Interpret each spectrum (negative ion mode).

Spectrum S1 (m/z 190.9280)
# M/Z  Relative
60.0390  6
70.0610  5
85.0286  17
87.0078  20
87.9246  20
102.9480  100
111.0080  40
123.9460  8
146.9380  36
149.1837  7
Reads as inorganic or metal-containing ion. (p = 0.80). Retention 2.2 min. Energy setting: 57.

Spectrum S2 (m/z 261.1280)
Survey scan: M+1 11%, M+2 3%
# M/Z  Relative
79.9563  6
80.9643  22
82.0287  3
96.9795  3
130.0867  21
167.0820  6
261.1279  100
Ion formula probably C11H21N2O3S-. (p = 0.64). Retention 2.1 min. Energy setting: 57.
Possible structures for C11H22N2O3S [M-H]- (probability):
  methionylisoleucine, CCC(C)C(NC(=O)C(N)CCSC)C(=O)O: 0.15
  Met-Leu, CSCCC(N)C(=O)NC(CC(C)C)C(=O)O: 0.07
  none of these: 0.78

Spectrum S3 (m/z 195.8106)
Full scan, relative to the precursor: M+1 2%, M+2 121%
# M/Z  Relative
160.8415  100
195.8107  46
Reads as inorganic or metal-containing ion. A better scan would help confirm this. (p = 0.78). Retention 2.3 min. Energy setting: 57.

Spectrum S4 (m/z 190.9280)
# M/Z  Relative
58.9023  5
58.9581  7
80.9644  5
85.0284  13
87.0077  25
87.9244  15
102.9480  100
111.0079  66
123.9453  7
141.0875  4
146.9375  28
Reads as inorganic or metal-containing ion. (p = 0.80). Retention 1.9 min. Energy setting: 57.

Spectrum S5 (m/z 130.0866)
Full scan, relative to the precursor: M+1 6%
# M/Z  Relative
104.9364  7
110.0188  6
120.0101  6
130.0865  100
Ion formula probably C6H12NO2-. Retention 2.1 min. Energy setting: 57.

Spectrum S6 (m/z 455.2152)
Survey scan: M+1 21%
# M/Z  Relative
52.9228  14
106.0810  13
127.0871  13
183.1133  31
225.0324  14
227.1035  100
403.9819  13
Ion formula probably C20H31N4O8-. (p = 0.81). Retention 1.9 min. Energy setting: 57.

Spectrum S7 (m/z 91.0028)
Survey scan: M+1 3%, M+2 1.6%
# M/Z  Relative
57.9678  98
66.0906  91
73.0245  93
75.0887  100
Reads as inorganic or metal-containing ion. A better scan would help confirm this. (p = 0.76). Retention 1.9 min. Energy setting: 57.

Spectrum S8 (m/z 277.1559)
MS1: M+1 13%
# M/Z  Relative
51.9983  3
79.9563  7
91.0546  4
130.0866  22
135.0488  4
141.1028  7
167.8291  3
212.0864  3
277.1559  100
[M-H]- of C15H22N2O3; a weak lead is H-Phe-Leu-OH, CC(C)CC(NC(=O)C(N)Cc1ccccc1)C(=O)O or something close to it. A better scan would help confirm this. (p = 0.61). Retention 1.9 min. Energy setting: 57.
Possible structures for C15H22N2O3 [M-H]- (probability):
  H-Phe-Leu-OH, CC(C)CC(NC(=O)C(N)Cc1ccccc1)C(=O)O: 0.26
  Phenylalanylisoleucine, CCC(C)C(NC(=O)C(N)Cc1ccccc1)C(=O)O: 0.18
  none of these: 0.56

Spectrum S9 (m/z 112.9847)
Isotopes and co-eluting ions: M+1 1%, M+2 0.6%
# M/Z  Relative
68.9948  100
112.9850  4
Precursor loses CO2 to 68.9948. Likely Trifluoroacetic acid, O=C(O)C(F)(F)F (C2HF3O2, [M-H]-). A better scan would help confirm this. (p = 0.77). Retention 1.9 min. Energy setting: 57.
Possible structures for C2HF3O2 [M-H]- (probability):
  Trifluoroacetic acid, O=C(O)C(F)(F)F: 0.77
  none of these: 0.23

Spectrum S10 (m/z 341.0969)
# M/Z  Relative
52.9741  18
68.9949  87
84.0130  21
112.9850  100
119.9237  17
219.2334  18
[M+CF3COO]- of C10H16N2O4; a weak lead is Pyroglutamylvaline, CC(C)C(NC(=O)C1CCC(=O)N1)C(=O)O or something close to it. This ion alone may not settle the call. (p = 0.57). Retention 1.9 min. Energy setting: 57.

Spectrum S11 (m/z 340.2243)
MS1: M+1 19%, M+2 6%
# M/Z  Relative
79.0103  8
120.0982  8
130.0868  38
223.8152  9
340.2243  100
Ion formula probably C17H30N3O4-. (p = 0.53). Retention 2.0 min. Energy setting: 57.

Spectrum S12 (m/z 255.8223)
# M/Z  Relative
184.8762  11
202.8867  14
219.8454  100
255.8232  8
Reads as inorganic or metal-containing ion. (p = 0.80). Retention 2.3 min. Energy setting: 57.

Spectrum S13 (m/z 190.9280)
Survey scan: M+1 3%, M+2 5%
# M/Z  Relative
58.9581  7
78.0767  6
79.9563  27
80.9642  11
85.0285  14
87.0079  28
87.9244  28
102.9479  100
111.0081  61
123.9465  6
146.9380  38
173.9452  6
Reads as inorganic or metal-containing ion. (p = 0.80). Retention 2.1 min. Energy setting: 57.

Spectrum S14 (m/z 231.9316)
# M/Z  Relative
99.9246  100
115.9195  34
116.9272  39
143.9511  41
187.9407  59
Reads as inorganic or metal-containing ion. (p = 0.65). Retention 2.0 min. Energy setting: 57.

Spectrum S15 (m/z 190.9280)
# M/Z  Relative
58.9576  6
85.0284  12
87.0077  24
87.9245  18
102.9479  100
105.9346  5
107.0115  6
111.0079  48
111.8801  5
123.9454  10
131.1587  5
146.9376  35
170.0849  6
Reads as inorganic or metal-containing ion. (p = 0.80). Retention 2.0 min. Energy setting: 57.

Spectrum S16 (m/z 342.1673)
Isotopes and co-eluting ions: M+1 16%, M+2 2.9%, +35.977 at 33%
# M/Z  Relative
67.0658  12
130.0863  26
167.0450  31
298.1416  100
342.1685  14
Ion C15H24N3O6-, likely [M-H]- of C15H25N3O6; structure open. Retention 2.1 min. Energy setting: 57.

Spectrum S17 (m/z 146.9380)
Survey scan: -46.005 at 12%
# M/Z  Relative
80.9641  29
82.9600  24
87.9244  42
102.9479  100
Reads as inorganic or metal-containing ion. (p = 0.65). Retention 2.1 min. Energy setting: 57.

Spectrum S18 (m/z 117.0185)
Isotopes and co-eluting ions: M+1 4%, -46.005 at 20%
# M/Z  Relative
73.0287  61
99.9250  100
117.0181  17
Precursor loses CO2 to 73.0287. The ion is C4H5O4-. Retention 1.9 min. Energy setting: 57.

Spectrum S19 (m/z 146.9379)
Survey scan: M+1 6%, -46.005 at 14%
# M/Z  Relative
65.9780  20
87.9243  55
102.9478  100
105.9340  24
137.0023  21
Likely iron adduct ion: FeC2H3O4-. (p = 0.92). Retention 2.0 min. Energy setting: 57.

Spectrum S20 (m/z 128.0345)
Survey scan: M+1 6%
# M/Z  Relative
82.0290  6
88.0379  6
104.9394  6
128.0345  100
Precursor loses CH2O2 to 82.0290. Ion formula probably C5H6NO3-. Retention 2.3 min. Energy setting: 57.

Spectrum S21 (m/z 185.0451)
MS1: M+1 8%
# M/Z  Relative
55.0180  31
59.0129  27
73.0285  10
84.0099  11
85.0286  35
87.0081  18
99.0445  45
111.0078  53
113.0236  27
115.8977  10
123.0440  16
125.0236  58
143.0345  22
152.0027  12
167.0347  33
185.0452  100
Precursor loses H2O to 167.0347, C2H2O to 143.0345, C2H4O2 to 125.0236, C3H2O3 to 99.0445. Ion formula probably C8H9O5-. This spectrum alone may not be enough to confirm it. (p = 0.61). Retention 2.1 min. Energy setting: 57.

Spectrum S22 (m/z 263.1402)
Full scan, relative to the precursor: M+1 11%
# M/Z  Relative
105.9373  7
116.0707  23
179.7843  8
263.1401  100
[M-H]- of C14H20N2O3; probably Phenylalanylvaline, CC(C)C(NC(=O)C(N)Cc1ccccc1)C(=O)O or a near isomer. A better scan would help confirm this. (p = 0.72). Retention 2.0 min. Energy setting: 57.
Possible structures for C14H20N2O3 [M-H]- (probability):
  Phenylalanylvaline, CC(C)C(NC(=O)C(N)Cc1ccccc1)C(=O)O: 0.72
  none of these: 0.28

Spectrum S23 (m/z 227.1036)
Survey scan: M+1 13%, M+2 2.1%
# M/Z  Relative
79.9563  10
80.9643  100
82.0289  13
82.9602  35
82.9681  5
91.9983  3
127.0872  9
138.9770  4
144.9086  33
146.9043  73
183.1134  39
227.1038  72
Precursor loses CO2 to 183.1134. The ion is C10H15N2O4-. Some main peaks are unassigned, so the spectrum may be mixed. Retention 2.1 min. Energy setting: 57.

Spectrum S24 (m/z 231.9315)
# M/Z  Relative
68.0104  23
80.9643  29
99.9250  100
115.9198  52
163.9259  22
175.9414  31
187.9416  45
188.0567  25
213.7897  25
Reads as inorganic or metal-containing ion. (p = 0.65). Retention 1.9 min. Energy setting: 57.

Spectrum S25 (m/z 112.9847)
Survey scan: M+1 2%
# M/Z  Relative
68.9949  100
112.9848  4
Precursor loses CO2 to 68.9949. Likely Trifluoroacetic acid, O=C(O)C(F)(F)F (C2HF3O2, [M-H]-). Class: Carboxylic acids and derivatives. (p = 0.77). Retention 1.9 min. Energy setting: 57.
Possible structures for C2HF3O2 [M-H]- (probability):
  Trifluoroacetic acid, O=C(O)C(F)(F)F: 0.77
  none of these: 0.23

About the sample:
Instrument: Thermo Q Exactive HF hybrid Orbitrap
Study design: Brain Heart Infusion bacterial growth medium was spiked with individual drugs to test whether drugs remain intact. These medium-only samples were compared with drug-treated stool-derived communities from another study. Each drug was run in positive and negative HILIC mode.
Run type: pooled QC
Run details: factor: Pool; chromatography: HILIC; ACQUITY UPLC BEH Amide (150 x 2.1mm,1.7um); material: Media
Study: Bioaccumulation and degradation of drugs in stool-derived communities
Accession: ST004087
